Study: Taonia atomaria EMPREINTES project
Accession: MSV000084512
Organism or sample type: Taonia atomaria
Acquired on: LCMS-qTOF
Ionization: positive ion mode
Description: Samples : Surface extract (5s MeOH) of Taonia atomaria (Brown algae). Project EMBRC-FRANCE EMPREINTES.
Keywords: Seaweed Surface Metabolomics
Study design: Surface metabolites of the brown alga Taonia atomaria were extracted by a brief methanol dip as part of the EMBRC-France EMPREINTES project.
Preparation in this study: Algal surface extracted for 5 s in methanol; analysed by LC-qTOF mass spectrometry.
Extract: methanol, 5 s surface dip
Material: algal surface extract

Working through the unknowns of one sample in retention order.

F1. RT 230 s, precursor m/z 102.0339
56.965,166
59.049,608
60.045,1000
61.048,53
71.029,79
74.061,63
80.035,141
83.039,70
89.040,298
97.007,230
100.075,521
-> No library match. No formula scored well.

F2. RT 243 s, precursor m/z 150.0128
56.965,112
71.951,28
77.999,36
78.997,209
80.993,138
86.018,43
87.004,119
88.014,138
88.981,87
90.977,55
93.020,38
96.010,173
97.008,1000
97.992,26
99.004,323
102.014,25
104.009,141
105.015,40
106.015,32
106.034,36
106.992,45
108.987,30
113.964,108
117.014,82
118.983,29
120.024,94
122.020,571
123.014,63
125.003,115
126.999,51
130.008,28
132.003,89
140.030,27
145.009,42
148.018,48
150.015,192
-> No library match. No formula scored well. Losses from the precursor: CO to 122.020, CH2O2 to 104.009.

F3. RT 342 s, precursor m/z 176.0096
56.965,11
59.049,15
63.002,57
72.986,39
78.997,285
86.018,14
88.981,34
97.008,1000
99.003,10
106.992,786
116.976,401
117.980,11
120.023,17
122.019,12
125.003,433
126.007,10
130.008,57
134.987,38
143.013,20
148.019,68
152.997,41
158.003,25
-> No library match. Ranked ion formulas (unconfirmed): C5H7NO4P+ 0.25.

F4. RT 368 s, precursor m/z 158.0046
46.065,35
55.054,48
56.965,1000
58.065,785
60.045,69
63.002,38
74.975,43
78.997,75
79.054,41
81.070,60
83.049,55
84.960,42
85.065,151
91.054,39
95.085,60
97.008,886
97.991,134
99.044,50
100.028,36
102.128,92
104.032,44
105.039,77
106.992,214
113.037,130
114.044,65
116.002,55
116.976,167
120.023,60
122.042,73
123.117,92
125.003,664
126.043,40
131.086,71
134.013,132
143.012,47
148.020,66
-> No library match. No formula scored well.

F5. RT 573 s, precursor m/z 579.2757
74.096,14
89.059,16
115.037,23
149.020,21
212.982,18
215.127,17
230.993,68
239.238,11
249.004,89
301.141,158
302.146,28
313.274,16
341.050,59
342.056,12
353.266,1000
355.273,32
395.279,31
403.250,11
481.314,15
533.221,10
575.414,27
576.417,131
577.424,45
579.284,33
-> Probably SQMG 16:0, C25H48O11S, as [M+Na]+.
Assigned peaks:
  341.050 C9H18NaO10S+
  579.284 C25H48NaO11S+ precursor

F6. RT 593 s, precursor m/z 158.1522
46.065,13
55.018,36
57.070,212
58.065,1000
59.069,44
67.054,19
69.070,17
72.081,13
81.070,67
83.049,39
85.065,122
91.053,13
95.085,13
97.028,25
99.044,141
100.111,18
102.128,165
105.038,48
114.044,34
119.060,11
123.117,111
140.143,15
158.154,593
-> Tentatively 2,2,6,6-Tetramethyl-4-piperidinol, CC1(C)CC(O)CC(C)(C)N1 or a related isomer (C9H19NO, [M+H]+).
Assigned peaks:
  57.070 C4H9+ (loss of C5H11NO)
  58.065 C3H8N+ (loss of C6H12O)
  81.070 C6H9+ (loss of C3H11NO)
  85.065 C5H9O+ (loss of C4H11N)
  102.128 C6H16N+ (loss of C3H4O)
  123.117 C9H15+ (loss of H2O + NH3)
  158.154 C9H20NO+ precursor
Possible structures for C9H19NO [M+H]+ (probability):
  2,2,6,6-Tetramethyl-4-piperidinol, CC1(C)CC(O)CC(C)(C)N1 0.37
  other 0.63

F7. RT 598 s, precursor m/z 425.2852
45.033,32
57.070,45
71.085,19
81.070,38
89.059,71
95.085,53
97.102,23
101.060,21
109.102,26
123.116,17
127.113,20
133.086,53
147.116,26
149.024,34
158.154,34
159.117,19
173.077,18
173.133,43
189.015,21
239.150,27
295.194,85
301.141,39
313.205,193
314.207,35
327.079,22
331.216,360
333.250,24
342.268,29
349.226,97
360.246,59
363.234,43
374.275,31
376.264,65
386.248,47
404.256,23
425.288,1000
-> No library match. No formula scored well. By mass alone: 173.133 C13H17+, 159.117 C12H15+, 109.102 C8H13+, 97.102 C7H13+, 89.059 C4H9O2+, 81.070 C6H9+, 71.085 C5H11+, 57.070 C4H9+, 45.033 C2H5O+.

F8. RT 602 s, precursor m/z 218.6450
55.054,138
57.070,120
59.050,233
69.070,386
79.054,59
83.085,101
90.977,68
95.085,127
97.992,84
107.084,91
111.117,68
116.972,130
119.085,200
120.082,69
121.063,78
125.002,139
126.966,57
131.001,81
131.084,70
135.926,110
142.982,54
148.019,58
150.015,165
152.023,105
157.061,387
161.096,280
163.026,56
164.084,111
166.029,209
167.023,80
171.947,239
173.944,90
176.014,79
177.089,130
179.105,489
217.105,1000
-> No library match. No formula scored well.

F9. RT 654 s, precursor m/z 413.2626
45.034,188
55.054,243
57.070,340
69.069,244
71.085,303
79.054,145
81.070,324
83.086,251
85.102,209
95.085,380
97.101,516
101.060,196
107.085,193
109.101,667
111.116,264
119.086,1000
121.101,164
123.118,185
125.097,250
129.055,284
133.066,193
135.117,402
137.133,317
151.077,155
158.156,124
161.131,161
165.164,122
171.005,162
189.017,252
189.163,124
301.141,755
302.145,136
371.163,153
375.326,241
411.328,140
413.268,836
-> Likely formula C24H38O4 ([M+Na]+, ion C24H38NaO4+). Class: Benzene and substituted derivatives. A better scan would help confirm this.
Assigned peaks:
  45.034 C2H5O+
  55.054 C4H7+
  57.070 C4H9+
  69.069 C5H9+
  71.085 C5H11+
  79.054 C6H7+
  81.070 C6H9+
  83.086 C6H11+
  85.102 C6H13+
  95.085 C7H11+
  97.101 C7H13+
  101.060 C5H9O2+
  107.085 C8H11+
  109.101 C8H13+
  111.116 C8H15+
  119.086 C9H11+
  121.101 C9H13+
  123.118 C9H15+
  125.097 C8H13O+
  129.055 C6H9O3+
  133.066 C9H9O+
  135.117 C10H15+
  137.133 C10H17+
  161.131 C12H17+
  165.164 C12H21+
  301.141 C16H22NaO4+ (loss of C8H16)
  413.268 C24H38NaO4+ precursor
Possible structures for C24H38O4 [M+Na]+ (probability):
  Dioctyl Phthalate, CCCCCCCCOC(=O)c1ccccc1C(=O)OCCCCCCCC 0.25
  Diisooctyl phthalate, CC(C)CCCCCOC(=O)c1ccccc1C(=O)OCCCCCC(C)C 0.10
  Bis(2-ethylhexyl) terephthalate, CCCCC(CC)COC(=O)c1ccc(C(=O)OCC(CC)CCCC)cc1 0.08
  bis(2-ethylhexyl) benzene-1,3-dicarboxylate, CCCCC(CC)COC(=O)c1cccc(C(=O)OCC(CC)CCCC)c1 0.07
  other 0.50

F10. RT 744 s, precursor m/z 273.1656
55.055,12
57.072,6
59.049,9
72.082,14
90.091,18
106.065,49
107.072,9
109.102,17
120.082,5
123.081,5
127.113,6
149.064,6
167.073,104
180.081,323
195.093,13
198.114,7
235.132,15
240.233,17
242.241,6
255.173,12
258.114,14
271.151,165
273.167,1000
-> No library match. No formula scored well. By mass alone: 109.102 C8H13+, 90.091 C4H12NO+.

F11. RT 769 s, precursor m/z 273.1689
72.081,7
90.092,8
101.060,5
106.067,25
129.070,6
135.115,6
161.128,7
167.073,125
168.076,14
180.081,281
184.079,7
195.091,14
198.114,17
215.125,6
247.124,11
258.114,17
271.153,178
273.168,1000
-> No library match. Ranked ion formulas (unconfirmed): C15H21N4O+ 0.84. If right, neutral C15H20N4O, [M+H]+. Assuming C15H21N4O+: peaks explained: 195.091 C13H11N2+, 180.081 C13H10N+.

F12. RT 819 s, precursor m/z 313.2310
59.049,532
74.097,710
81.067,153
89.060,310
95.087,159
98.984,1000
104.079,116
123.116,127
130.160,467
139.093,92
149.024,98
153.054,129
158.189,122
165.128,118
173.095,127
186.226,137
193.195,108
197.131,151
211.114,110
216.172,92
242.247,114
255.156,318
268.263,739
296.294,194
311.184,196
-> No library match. No formula scored well. By mass alone: 158.189 C10H24N+, 130.160 C8H20N+, 95.087 C7H11+, 89.060 C4H9O2+, 74.097 C4H12N+, 59.049 C3H7O+.

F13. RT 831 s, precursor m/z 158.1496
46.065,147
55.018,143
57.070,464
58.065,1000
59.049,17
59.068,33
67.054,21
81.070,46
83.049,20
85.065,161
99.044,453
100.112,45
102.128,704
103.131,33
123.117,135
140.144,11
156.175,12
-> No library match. No formula scored well.

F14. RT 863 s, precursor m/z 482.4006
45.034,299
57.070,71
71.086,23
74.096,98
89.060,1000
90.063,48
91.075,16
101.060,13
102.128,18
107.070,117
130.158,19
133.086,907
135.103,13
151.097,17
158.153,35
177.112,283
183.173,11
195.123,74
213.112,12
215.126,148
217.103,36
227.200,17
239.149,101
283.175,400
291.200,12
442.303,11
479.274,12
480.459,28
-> Likely formula C25H52O7 ([M+NH4]+, ion C25H56NO7+).
Assigned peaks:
  45.034 C2H5O+
  57.070 C4H9+
  107.070 C4H11O3+
  195.123 C8H19O5+
  239.149 C10H23O6+
  283.175 C12H27O7+ (loss of C13H29N)
Possible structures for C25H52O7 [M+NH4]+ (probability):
  CCCCCCCCCCCCCOCCOCCOCCOCCOCCOCCO 0.13
  CCCCCCCCCCCC(C)OCCOCCOCCOCCOCCOCCO (in silico) 0.07
  other 0.80

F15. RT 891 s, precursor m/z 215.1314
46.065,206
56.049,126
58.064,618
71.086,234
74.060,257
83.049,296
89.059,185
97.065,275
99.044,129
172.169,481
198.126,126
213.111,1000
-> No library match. No formula scored well. By mass alone: 71.086 C5H11+, 58.064 C3H8N+, 56.049 C3H6N+, 46.065 C2H8N+.
